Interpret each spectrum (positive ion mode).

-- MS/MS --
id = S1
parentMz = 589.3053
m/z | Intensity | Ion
180.103 | 32.6 | C10H14NO2+
181.102 | 4.1 | C14H13+
226.109 | 3.6 | 
259.146 | 4.1 | C15H19N2O2+
271.139 | 7.9 | C11H19N4O4+
299.140 | 100.0 | C17H19N2O3+
300.144 | 16.5 | 
301.151 | 41.2 | C12H21N4O5+
302.152 | 14.8 | 
303.173 | 17.6 | C22H23O+
304.179 | 8.0 | 
343.166 | 35.5 | C19H23N2O4+
344.169 | 10.2 | 
464.220 | 18.7 | 
466.233 | 8.9 | C26H32N3O5+ (loss of C7H9NO)
587.290 | 8.0 | 
587.368 | 4.3 | 
589.310 | 12.0 | 
Likely formula C33H40N4O6 ([M+H]+, ion C33H41N4O6+). Likely class: Tetrapyrroles and derivatives. This scan alone may not settle the call. Eluted at 353 s.
Ranked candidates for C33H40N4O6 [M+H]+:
C=CC1=C(C)C(Cc2[nH]c(Cc3[nH]c(CC4NC(=O)C(C)=C4C=C)c(C)c3CCC(=O)O)c(CCC(=O)O)c2C)NC1=O, p=0.19
other, p=0.81

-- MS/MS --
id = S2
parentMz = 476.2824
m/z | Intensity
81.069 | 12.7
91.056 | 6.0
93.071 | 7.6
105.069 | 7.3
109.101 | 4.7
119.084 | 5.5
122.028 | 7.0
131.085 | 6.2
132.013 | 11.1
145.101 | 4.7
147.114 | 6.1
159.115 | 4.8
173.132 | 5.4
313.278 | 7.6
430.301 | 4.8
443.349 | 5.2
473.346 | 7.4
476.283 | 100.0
Small ions: 145.101 C11H13+, 131.085 C10H11+, 93.071 C7H9+. Eluted at 354 s.

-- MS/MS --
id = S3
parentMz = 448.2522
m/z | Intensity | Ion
79.053 | 5.8 | 
104.999 | 4.5 | 
105.068 | 5.2 | 
109.101 | 4.7 | C8H13+
132.010 | 30.2 | C4H6NO2S+
145.110 | 6.8 | 
154.990 | 4.7 | 
185.134 | 6.7 | 
192.032 | 17.9 | C6H10NO4S+
194.194 | 4.7 | 
238.970 | 6.2 | 
302.093 | 5.8 | 
308.221 | 6.7 | C18H30NO3+ (loss of C7H8OS)
321.139 | 4.9 | 
388.234 | 6.7 | C23H34NO2S+ (loss of C2H4O2)
402.245 | 5.5 | C24H36NO2S+ (loss of CH2O2)
404.263 | 5.2 | C24H38NO2S+ (loss of CO2)
448.251 | 100.0 | C25H38NO4S+ (precursor)
Best ion formula, uncertain: C25H38NO4S+. Eluted at 354 s.

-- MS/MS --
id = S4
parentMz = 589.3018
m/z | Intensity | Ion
180.101 | 53.6 | C10H14NO2+
181.107 | 6.0 | 
271.150 | 5.0 | C21H19+
273.170 | 5.3 | 
297.126 | 8.9 | 
299.140 | 100.0 | C17H19N2O3+
300.141 | 13.3 | 
301.154 | 80.8 | C17H21N2O3+
302.155 | 14.5 | 
303.169 | 39.6 | C17H23N2O3+
304.171 | 10.5 | 
343.166 | 28.5 | C19H23N2O4+
464.217 | 16.1 | C26H30N3O5+ (loss of C7H11NO)
465.214 | 5.0 | 
466.230 | 12.5 | C26H32N3O5+ (loss of C7H9NO)
467.240 | 7.2 | C28H35O6+ (loss of C5H6N4)
587.375 | 5.6 | 
589.301 | 20.4 | C33H41N4O6+ (precursor)
Likely formula C33H40N4O6 ([M+H]+, ion C33H41N4O6+). Likely class: Tetrapyrroles and derivatives. Eluted at 354 s.
Ranked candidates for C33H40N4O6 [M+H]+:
C=CC1=C(C)C(Cc2[nH]c(Cc3[nH]c(CC4NC(=O)C(C)=C4C=C)c(C)c3CCC(=O)O)c(CCC(=O)O)c2C)NC1=O, p=0.30
C=CC1=C(C)C(Cc2[nH]c(Cc3[nH]c(CC4NC(=O)C(C=C)=C4C)c(C)c3CCC(=O)O)c(CCC(=O)O)c2C)NC1=O (in silico), p=0.03
other, p=0.67

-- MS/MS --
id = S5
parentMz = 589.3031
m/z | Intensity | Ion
180.102 | 33.2 | C10H14NO2+
181.104 | 3.8 | 
225.101 | 3.8 | 
271.144 | 6.5 | C16H19N2O2+
284.109 | 3.8 | 
299.095 | 4.3 | 
299.140 | 100.0 | C17H19N2O3+
300.140 | 22.5 | 
301.153 | 61.8 | 
302.157 | 8.1 | 
303.170 | 33.5 | C17H23N2O3+
304.174 | 7.4 | 
343.163 | 16.1 | 
344.169 | 6.6 | 
464.215 | 6.7 | C26H30N3O5+ (loss of C7H11NO)
465.225 | 4.5 | C28H33O6+ (loss of C5H8N4)
466.234 | 6.2 | C26H32N3O5+ (loss of C7H9NO)
589.302 | 17.8 | C33H41N4O6+ (precursor)
Likely formula C33H40N4O6 ([M+H]+, ion C33H41N4O6+). Likely class: Tetrapyrroles and derivatives. Eluted at 355 s.
Ranked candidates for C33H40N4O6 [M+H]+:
C=CC1=C(C)C(Cc2[nH]c(Cc3[nH]c(CC4NC(=O)C(C)=C4C=C)c(C)c3CCC(=O)O)c(CCC(=O)O)c2C)NC1=O, p=0.30
C=CC1=C(C)C(Cc2[nH]c(Cc3[nH]c(CC4NC(=O)C(C=C)=C4C)c(C)c3CCC(=O)O)c(CCC(=O)O)c2C)NC1=O (in silico), p=0.03
other, p=0.67

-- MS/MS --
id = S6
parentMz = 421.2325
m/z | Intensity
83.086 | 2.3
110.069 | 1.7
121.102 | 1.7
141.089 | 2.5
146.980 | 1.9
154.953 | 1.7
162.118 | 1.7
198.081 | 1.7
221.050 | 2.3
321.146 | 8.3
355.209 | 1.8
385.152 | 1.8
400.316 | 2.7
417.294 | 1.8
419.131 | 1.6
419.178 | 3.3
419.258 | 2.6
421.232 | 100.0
Small ions: 121.102 C9H13+, 83.086 C6H11+. Eluted at 356 s.

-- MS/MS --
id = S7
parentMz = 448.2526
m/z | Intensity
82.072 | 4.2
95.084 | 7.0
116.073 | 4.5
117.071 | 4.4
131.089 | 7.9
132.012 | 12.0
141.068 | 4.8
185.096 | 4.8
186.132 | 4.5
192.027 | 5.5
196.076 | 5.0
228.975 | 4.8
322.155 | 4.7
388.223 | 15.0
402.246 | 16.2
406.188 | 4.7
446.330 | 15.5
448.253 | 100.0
Neutral losses: CH2O2 to 402.246. Small ions: 117.071 C9H9+. Eluted at 356 s.

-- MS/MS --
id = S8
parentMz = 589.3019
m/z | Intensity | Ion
180.101 | 45.6 | C10H14NO2+
181.103 | 7.8 | 
211.122 | 3.1 | 
271.143 | 4.3 | C16H19N2O2+
273.156 | 3.9 | 
297.126 | 4.0 | 
299.139 | 100.0 | C17H19N2O3+
300.142 | 16.4 | 
301.155 | 82.2 | C17H21N2O3+
302.160 | 13.2 | 
303.170 | 42.5 | C17H23N2O3+
304.177 | 5.0 | C14H26NO6+
343.164 | 16.8 | 
464.215 | 13.8 | C26H30N3O5+ (loss of C7H11NO)
465.219 | 4.3 | 
466.230 | 7.9 | C26H32N3O5+ (loss of C7H9NO)
467.247 | 4.9 | 
589.305 | 14.7 | C33H41N4O6+ (precursor)
Tentatively C=CC1=C(C)C(Cc2[nH]c(Cc3[nH]c(C=C4NC(=O)C(C)=C4CC)c(C)c3CCC(=O)O)c(CCC(=O)O)c2C)NC1=O or a related isomer (C33H40N4O6, [M+H]+). Likely class: Tetrapyrroles and derivatives. Eluted at 357 s.

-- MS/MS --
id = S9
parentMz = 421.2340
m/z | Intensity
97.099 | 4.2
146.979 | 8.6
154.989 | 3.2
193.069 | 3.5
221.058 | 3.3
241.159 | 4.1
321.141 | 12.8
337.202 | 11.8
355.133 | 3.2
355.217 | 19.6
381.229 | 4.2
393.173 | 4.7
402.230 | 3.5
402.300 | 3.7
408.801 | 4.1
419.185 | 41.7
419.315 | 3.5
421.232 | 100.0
Ion formula C18H39NaO7P+; adduct and structure open. This scan alone may not settle the call. Eluted at 358 s.

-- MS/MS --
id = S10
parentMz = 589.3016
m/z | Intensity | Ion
180.102 | 42.4 | C10H14NO2+
181.104 | 4.2 | 
225.103 | 3.6 | 
271.143 | 3.8 | 
273.161 | 3.9 | 
297.122 | 4.8 | C17H17N2O3+
299.140 | 85.6 | C17H19N2O3+
300.141 | 14.9 | 
301.155 | 100.0 | C17H21N2O3+
302.158 | 14.7 | 
303.171 | 35.4 | C17H23N2O3+
304.174 | 3.4 | 
343.166 | 12.7 | C19H23N2O4+
464.219 | 17.2 | 
465.226 | 4.5 | 
466.232 | 12.6 | C26H32N3O5+ (loss of C7H9NO)
587.286 | 7.7 | 
589.300 | 8.0 | C33H41N4O6+ (precursor)
Likely formula C33H40N4O6 ([M+H]+, ion C33H41N4O6+). Likely class: Tetrapyrroles and derivatives. Eluted at 358 s.
Ranked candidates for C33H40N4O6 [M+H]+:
C=CC1=C(C)C(Cc2[nH]c(Cc3[nH]c(CC4NC(=O)C(C)=C4C=C)c(C)c3CCC(=O)O)c(CCC(=O)O)c2C)NC1=O, p=0.30
C=CC1=C(C)C(Cc2[nH]c(Cc3[nH]c(CC4NC(=O)C(C=C)=C4C)c(C)c3CCC(=O)O)c(CCC(=O)O)c2C)NC1=O (in silico), p=0.03
other, p=0.67

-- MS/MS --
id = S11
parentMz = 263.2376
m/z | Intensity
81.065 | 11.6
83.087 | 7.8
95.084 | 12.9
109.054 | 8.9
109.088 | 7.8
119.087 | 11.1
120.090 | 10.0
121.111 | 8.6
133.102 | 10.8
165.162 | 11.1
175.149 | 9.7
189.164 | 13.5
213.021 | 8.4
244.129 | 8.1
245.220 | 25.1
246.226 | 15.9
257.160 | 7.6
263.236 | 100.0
Best ion formula, uncertain: C18H31O+. Eluted at 359 s.

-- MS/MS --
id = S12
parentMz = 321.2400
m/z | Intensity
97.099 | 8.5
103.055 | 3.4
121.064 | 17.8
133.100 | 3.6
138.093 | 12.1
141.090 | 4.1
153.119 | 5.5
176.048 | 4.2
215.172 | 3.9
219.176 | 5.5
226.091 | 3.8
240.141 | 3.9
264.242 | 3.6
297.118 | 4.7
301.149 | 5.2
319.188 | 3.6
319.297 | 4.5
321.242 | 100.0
Best ion formula, uncertain: C20H33O3+. This scan alone may not settle the call. Eluted at 359 s.

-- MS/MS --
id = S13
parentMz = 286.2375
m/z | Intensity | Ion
76.039 | 100.0 | C2H6NO2+
85.102 | 11.7 | C6H13+
86.104 | 7.3 | 
95.086 | 18.8 | C7H11+ (loss of C9H21NO3)
109.099 | 13.5 | 
111.120 | 11.2 | 
123.114 | 11.0 | 
131.004 | 6.8 | 
145.100 | 9.0 | C11H13+ (loss of C5H19NO3)
165.041 | 8.6 | 
167.018 | 7.6 | 
189.079 | 7.1 | 
193.201 | 7.1 | 
211.207 | 24.0 | C14H27O+ (loss of C2H5NO2)
212.206 | 8.8 | 
213.885 | 7.1 | 
283.100 | 6.8 | 
283.972 | 6.8 | 
Tentatively Gly-C14:0, CCCCCCCCCCCCCC(=O)NCC(=O)O or a related isomer (C16H31NO3, [M+H]+). Eluted at 361 s.
Ranked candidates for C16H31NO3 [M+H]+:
Gly-C14:0, CCCCCCCCCCCCCC(=O)NCC(=O)O, p=0.58
other, p=0.42

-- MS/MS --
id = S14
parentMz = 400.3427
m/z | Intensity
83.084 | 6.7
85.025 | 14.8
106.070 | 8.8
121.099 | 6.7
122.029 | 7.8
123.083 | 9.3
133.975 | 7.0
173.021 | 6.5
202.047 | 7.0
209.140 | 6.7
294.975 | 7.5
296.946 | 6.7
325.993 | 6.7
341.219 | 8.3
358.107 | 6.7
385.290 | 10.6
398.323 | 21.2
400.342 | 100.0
Best ion formula, uncertain: C23H46NO4+. Eluted at 365 s.

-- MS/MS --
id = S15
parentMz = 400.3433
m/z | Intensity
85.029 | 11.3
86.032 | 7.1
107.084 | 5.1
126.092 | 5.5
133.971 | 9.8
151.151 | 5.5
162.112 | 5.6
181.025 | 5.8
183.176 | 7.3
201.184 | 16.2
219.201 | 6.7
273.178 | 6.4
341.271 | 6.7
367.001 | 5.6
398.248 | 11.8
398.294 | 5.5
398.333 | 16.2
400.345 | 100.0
Best ion formula, uncertain: C23H46NO4+. Eluted at 366 s.

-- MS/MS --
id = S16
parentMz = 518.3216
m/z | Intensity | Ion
104.107 | 19.4 | C5H14NO+
184.073 | 8.5 | 
257.142 | 11.5 | 
275.150 | 23.5 | 
275.185 | 7.6 | 
293.164 | 22.0 | 
313.277 | 14.5 | 
314.271 | 8.5 | C18H36NO3+
413.243 | 6.9 | 
457.330 | 9.7 | 
459.247 | 54.2 | C21H41NaO7P+ (loss of C3H9N)
460.252 | 11.3 | 
470.809 | 6.9 | 
489.197 | 7.1 | 
491.272 | 14.3 | 
515.320 | 21.7 | 
516.344 | 16.9 | 
518.324 | 100.0 | C24H50NNaO7P+ (precursor)
A weak lead: LPC 16:0, C24H50NO7P, [M+Na]+. Eluted at 368 s.

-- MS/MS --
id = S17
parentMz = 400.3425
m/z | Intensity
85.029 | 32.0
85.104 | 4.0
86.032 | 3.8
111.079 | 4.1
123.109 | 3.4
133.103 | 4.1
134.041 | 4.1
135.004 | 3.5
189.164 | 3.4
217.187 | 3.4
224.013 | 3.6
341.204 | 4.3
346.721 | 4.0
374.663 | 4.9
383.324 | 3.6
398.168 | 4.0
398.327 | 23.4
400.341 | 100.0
Ion formula C23H46NO4+; adduct and structure open. Eluted at 369 s.

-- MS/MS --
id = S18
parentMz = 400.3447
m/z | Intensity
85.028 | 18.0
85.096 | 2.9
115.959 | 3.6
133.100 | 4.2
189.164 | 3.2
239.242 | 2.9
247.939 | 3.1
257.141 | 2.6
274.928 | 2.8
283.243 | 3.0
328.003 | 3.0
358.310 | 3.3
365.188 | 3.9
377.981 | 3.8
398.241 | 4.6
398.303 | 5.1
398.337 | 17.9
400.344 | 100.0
Ion formula C23H46NO4+; adduct and structure open. This scan alone may not settle the call. Eluted at 369 s.

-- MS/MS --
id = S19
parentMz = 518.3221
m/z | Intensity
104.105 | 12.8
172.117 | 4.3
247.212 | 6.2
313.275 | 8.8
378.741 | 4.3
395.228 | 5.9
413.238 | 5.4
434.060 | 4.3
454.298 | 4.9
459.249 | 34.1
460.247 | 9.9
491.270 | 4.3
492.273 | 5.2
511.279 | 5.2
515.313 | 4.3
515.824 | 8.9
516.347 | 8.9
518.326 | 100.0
Likely the lipid LPC 16:0 (C24H50NO7P, [M+Na]+). Eluted at 370 s.

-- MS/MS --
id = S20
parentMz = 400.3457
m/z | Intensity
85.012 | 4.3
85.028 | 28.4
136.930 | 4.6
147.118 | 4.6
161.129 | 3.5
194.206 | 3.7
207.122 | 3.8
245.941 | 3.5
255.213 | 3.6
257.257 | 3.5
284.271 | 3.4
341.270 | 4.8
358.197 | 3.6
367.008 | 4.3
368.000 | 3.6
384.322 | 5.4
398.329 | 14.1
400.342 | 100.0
Ion formula C23H46NO4+; adduct and structure open. This scan alone may not settle the call. Eluted at 370 s.

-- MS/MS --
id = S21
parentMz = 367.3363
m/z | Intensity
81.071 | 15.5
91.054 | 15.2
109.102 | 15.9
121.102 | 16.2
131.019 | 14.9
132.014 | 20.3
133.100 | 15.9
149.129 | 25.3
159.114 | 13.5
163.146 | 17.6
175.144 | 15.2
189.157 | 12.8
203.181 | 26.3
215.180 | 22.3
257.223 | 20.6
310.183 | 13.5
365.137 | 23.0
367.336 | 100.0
Best ion formula, uncertain: C27H43+. Some main peaks are unassigned, so the spectrum may be mixed. Eluted at 371 s.

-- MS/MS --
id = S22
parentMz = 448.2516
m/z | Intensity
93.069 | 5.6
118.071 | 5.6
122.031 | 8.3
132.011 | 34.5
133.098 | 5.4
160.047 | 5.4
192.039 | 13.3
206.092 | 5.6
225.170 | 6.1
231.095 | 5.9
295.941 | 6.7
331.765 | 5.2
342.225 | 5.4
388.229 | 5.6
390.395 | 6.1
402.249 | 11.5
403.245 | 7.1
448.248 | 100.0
Neutral losses: C2H4O2 to 388.229. Eluted at 373 s.

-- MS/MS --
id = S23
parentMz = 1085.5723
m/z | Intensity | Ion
111.045 | 11.8 | C6H7O2+
129.054 | 11.9 | C6H9O3+
213.115 | 60.9 | 
214.118 | 12.3 | 
231.122 | 100.0 | C11H19O5+
232.120 | 7.3 | 
239.096 | 9.4 | 
377.183 | 14.1 | C17H29O9+
383.289 | 7.9 | 
384.285 | 7.3 | 
393.174 | 15.0 | C17H29O10+
496.346 | 7.1 | 
539.241 | 15.4 | 
613.393 | 8.9 | C33H57O10+
632.401 | 7.5 | 
759.464 | 11.2 | 
778.469 | 9.1 | 
1082.937 | 7.9 | 
Likely formula C51H88O24 ([M+H]+, ion C51H89O24+). Likely class: Organooxygen compounds. This scan alone may not settle the call. Eluted at 376 s.

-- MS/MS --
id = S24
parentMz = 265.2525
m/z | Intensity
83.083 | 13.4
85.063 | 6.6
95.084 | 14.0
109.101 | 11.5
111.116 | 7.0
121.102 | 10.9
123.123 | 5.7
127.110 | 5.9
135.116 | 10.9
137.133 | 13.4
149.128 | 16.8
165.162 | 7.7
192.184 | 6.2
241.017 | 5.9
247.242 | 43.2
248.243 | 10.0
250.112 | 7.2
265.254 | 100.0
Ion formula C18H33O+; adduct and structure open. Eluted at 378 s.

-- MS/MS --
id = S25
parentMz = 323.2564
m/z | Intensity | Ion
81.068 | 1.8 | 
85.100 | 2.0 | C6H13+
95.085 | 1.5 | C7H11+
97.102 | 2.1 | C7H13+
125.098 | 1.4 | 
135.118 | 1.5 | C10H15+ (loss of C8H21NaO3)
139.111 | 1.9 | C9H15O+ (loss of C9H21NaO2)
149.133 | 1.6 | C11H17+ (loss of C7H19NaO3)
167.143 | 1.4 | C11H19O+ (loss of C7H17NaO2)
171.137 | 1.5 | C10H19O2+ (loss of C8H17NaO)
213.186 | 1.2 | C13H25O2+ (loss of C5H11NaO)
227.198 | 1.5 | 
247.241 | 3.3 | 
265.253 | 7.4 | C18H33O+ (loss of H3NaO2)
266.253 | 1.2 | 
283.263 | 13.0 | C18H35O2+ (loss of HNaO)
284.268 | 2.3 | 
323.256 | 100.0 | C18H36NaO3+ (precursor)
Best ion formula, uncertain: C18H36NaO3+. Eluted at 379 s.

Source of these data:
Source: Homo sapiens
MS platform: impact
Material: feces
Method: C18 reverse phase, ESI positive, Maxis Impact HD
Extract: ethanol-water (9:1)
Clinical group: healthy
Time: day 12
Dataset: Malawi Legume Study
Tags: Stool, metabolomics
